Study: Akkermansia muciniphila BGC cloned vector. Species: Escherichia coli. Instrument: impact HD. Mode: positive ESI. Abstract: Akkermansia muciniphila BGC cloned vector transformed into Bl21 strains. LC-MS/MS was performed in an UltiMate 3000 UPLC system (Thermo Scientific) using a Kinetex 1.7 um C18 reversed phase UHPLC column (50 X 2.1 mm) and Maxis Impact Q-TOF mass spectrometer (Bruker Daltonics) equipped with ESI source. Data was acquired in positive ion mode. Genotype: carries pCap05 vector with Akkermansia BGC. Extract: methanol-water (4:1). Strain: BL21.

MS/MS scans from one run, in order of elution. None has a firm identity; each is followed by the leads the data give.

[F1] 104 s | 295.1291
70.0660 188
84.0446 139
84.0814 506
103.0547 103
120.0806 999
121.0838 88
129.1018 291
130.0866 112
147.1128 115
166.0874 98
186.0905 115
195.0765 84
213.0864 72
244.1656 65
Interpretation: Likely Glutamylphenylalanine, NC(CCC(=O)NC(Cc1ccccc1)C(=O)O)C(=O)O (C14H18N2O5, [M+H]+). Likely class: Carboxylic acids and derivatives. Estimated probability 0.78.
Annotated peaks: 213.0864 = C9H13N2O4+ (C5H6O lost); 195.0765 = C9H11N2O3+; 166.0874 = C9H12NO2+; 147.1128 = C6H15N2O2+; 130.0866 = C6H12NO2+; 129.1018 = C6H13N2O+; 120.0806 = C8H10N+ phenylalanine immonium; 103.0547 = C8H7+; 84.0814 = C5H10N+; 84.0446 = C4H6NO+; 70.0660 = C4H8N+
Ranked candidates for C14H18N2O5 [M+H]+: 0.78 Glutamylphenylalanine, NC(CCC(=O)NC(Cc1ccccc1)C(=O)O)C(=O)O; 0.22 something else

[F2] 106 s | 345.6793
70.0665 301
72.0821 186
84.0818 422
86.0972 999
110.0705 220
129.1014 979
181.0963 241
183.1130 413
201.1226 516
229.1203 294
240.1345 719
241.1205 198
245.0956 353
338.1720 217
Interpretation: Fragments with one fitting formula: 86.0972 C5H12N+, 84.0818 C5H10N+.

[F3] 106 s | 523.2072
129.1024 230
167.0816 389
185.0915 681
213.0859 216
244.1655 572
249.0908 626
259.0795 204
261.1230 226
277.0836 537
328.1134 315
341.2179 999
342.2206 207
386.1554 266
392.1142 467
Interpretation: Formula candidates: C20H35N4O10S+, score 0.09.

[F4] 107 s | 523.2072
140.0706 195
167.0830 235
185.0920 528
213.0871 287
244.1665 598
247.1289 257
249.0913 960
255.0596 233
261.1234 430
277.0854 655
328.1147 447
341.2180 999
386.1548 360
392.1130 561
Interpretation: No annotation.

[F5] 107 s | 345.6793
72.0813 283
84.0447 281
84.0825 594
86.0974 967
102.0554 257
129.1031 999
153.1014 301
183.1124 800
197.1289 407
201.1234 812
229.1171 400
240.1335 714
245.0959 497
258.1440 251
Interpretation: Fragments with one fitting formula: 129.1031 C6H13N2O+, 102.0554 C4H8NO2+, 86.0974 C5H12N+, 84.0447 C4H6NO+, 72.0813 C4H10N+.

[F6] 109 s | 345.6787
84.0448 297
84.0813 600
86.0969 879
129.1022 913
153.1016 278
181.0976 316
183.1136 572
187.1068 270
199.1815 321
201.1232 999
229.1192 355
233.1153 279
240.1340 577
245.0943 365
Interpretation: Fragments with one fitting formula: 86.0969 C5H12N+, 84.0813 C5H10N+, 84.0448 C4H6NO+.

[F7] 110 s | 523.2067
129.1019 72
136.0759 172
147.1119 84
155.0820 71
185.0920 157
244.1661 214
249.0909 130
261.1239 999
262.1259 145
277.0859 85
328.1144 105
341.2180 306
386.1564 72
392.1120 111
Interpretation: Fragments with one fitting formula: 155.0820 C7H11N2O2+, 136.0759 C8H10NO+.

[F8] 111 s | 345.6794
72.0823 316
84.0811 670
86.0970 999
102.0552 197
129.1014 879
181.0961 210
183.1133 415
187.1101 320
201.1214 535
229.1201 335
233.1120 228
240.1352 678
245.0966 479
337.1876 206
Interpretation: Fragments with one fitting formula: 102.0552 C4H8NO2+, 86.0970 C5H12N+, 84.0811 C5H10N+.
